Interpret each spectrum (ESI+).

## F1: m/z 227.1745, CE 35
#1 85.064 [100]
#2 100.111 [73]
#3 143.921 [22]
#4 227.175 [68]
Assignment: Ion C12H23N2O2+, likely [M+H]+ of C12H22N2O2; structure open. The spectrum may be mixed. Elutes at 174 s.
Peak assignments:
m/z 227.175 precursor
m/z 100.111 C6H14N+
m/z 85.064 C5H9O+

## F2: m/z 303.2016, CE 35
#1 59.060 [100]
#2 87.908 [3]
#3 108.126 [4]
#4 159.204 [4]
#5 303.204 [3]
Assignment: Tentative composition C13H27N4O4+. Another ion of the same compound would help confirm this. Elutes at 175 s.
Peak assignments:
m/z 303.204 precursor
m/z 59.060 C2H7N2+

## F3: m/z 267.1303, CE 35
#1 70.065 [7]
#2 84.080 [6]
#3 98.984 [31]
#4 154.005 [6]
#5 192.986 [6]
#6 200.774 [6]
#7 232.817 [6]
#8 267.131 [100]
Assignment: Tentative composition C11H20N2NaO4+. A better scan would help confirm this. Elutes at 175 s.
Peak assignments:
m/z 267.131 precursor
m/z 84.080 C5H10N+
m/z 70.065 C4H8N+

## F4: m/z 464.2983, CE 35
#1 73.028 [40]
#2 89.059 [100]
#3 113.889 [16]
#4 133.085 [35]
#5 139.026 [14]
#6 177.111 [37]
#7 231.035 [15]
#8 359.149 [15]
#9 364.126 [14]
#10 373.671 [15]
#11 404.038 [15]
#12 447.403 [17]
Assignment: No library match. Formula candidates: C26H42NO6+ 0.26. Elutes at 177 s.

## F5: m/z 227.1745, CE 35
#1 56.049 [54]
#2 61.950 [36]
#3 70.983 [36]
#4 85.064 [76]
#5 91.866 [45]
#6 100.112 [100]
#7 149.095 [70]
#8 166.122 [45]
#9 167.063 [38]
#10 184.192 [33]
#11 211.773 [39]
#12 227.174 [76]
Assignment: Tentative composition C12H23N2O2+. The spectrum may be mixed. Elutes at 178 s.
Peak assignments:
m/z 227.174 precursor
m/z 166.122 C10H16NO+ loss of C2H7NO
m/z 149.095 C10H13O+ loss of C2H10N2O
m/z 100.112 C6H14N+
m/z 85.064 C5H9O+
m/z 56.049 C3H6N+

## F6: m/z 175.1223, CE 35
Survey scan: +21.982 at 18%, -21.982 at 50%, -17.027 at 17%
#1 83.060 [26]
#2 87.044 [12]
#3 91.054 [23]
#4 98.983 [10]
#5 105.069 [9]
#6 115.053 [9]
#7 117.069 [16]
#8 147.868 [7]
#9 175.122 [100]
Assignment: Ion C11H15N2+, likely [M+H]+ of C11H14N2; structure open. Elutes at 179 s.
Peak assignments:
m/z 175.122 precursor
m/z 117.069 C9H9+ loss of C2H6N2
m/z 115.053 C9H7+ loss of C2H8N2
m/z 105.069 C8H9+ loss of C3H6N2
m/z 91.054 C7H7+ loss of C4H8N2
m/z 83.060 C4H7N2+ loss of C7H8

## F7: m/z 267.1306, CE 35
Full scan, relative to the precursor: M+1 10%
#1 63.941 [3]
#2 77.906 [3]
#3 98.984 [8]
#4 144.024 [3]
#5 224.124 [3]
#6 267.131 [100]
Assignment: Tentative composition C11H20N2NaO4+. Elutes at 179 s.
Peak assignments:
m/z 267.131 precursor
m/z 224.124 C10H19NNaO3+ loss of HNCO

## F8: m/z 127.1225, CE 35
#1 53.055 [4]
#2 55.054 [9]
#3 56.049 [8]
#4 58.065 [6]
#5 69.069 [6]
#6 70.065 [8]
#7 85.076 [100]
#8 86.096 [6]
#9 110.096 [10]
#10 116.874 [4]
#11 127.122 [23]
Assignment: Tentatively N,N'-Diisopropylcarbodiimide, CC(C)N=C=NC(C)C (C7H14N2, [M+H]+). The spectrum may be mixed. Elutes at 179 s.
Peak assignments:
m/z 127.122 precursor
m/z 110.096 C7H12N+ loss of NH3
m/z 86.096 C5H12N+ loss of C2H3N
m/z 85.076 C4H9N2+ loss of C3H6
m/z 70.065 C4H8N+ loss of C3H7N
m/z 69.069 C5H9+ loss of C2H6N2
m/z 58.065 C3H8N+ loss of C4H7N
m/z 56.049 C3H6N+ loss of C4H9N
m/z 55.054 C4H7+ loss of C3H8N2
Possible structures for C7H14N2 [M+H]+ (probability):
N,N'-Diisopropylcarbodiimide, CC(C)N=C=NC(C)C, p=0.56
5-methyl-3-propan-2-yl-2,3-dihydro-1H-pyrazole, CC1=CC(C(C)C)NN1, p=0.07
5-methylhexane-2,3-diimine, CC(=N)C(=N)CC(C)C, p=0.04
not listed, p=0.33

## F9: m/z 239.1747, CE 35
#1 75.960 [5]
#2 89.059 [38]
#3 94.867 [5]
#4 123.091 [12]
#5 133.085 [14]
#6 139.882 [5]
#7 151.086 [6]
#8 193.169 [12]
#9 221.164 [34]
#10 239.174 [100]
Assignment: Ion C13H23N2O2+, likely [M+H]+ of C13H22N2O2; structure open. The spectrum may be mixed. Elutes at 179 s.
Peak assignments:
m/z 239.174 precursor
m/z 221.164 C13H21N2O+ loss of H2O
m/z 193.169 C12H21N2+ loss of CH2O2
m/z 151.086 C8H11N2O+ loss of C5H12O
m/z 123.091 C7H11N2+
Possible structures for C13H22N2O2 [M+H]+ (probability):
10-(1H-imidazol-5-yl)decanoic acid, O=C(O)CCCCCCCCCc1cnc[nH]1, p=0.28
9-(1-methylimidazol-2-yl)nonanoic acid, Cn1ccnc1CCCCCCCCC(=O)O, p=0.08
not listed, p=0.64

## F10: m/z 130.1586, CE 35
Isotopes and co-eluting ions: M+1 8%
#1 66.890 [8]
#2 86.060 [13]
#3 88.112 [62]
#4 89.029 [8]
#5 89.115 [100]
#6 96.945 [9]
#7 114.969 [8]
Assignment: The ion is C8H20N+. Much of the strong signal is not assigned to this ion. Elutes at 180 s.

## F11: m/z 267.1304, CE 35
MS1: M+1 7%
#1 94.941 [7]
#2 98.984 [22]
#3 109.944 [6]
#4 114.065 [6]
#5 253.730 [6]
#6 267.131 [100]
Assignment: Tentative composition C11H20N2NaO4+. A better scan would help confirm this. Elutes at 182 s.

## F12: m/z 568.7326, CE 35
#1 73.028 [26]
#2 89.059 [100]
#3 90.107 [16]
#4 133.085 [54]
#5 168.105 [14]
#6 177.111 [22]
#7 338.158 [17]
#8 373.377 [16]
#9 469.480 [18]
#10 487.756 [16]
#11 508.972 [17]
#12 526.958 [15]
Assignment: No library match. Formula: undetermined. The spectrum may be mixed. Elutes at 182 s.

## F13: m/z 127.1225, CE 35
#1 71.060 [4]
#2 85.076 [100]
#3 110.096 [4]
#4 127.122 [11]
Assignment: Tentatively N,N'-Diisopropylcarbodiimide, CC(C)N=C=NC(C)C (C7H14N2, [M+H]+). The spectrum may be mixed. Elutes at 183 s.
Peak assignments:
m/z 127.122 precursor
m/z 110.096 C7H12N+ loss of NH3
m/z 85.076 C4H9N2+ loss of C3H6
m/z 71.060 C3H7N2+ loss of C4H8
Possible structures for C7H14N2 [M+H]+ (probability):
N,N'-Diisopropylcarbodiimide, CC(C)N=C=NC(C)C, p=0.57
5-methyl-3-propan-2-yl-2,3-dihydro-1H-pyrazole, CC1=CC(C(C)C)NN1, p=0.07
5-methylhexane-2,3-diimine, CC(=N)C(=N)CC(C)C, p=0.04
not listed, p=0.32

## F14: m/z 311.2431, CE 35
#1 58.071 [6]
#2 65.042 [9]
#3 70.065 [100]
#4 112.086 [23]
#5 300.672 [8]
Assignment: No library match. Formula candidates: C16H31N4O2+ 0.29. Elutes at 184 s.

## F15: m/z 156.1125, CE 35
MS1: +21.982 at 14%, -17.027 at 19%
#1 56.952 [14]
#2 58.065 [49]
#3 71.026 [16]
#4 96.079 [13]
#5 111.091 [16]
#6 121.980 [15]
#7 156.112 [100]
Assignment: Ion C7H14N3O+, likely [M+H]+ of C7H13N3O; structure open. Elutes at 184 s.
Peak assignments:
m/z 156.112 precursor
m/z 111.091 C6H11N2+ loss of CH3NO
m/z 58.065 C3H8N+ loss of C4H6N2O
Possible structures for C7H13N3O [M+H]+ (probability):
N'-cyclopropyl-2-hydroxyimino-N,N-dimethylethanimidamide, CN(C)C(C=NO)=NC1CC1, p=0.14
not listed, p=0.86

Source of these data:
Species: Homo sapiens
MS platform: Obitrap ID-X Tribrid
Study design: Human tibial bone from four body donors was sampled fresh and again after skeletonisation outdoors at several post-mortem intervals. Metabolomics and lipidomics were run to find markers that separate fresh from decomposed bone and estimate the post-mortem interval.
Method: HILIC, positive ESI, metabolomics
Decomposition stage: Skeletonised
Time: 219 days post-mortem
Material: tibial bone
Clinical group: deceased body donor
Project: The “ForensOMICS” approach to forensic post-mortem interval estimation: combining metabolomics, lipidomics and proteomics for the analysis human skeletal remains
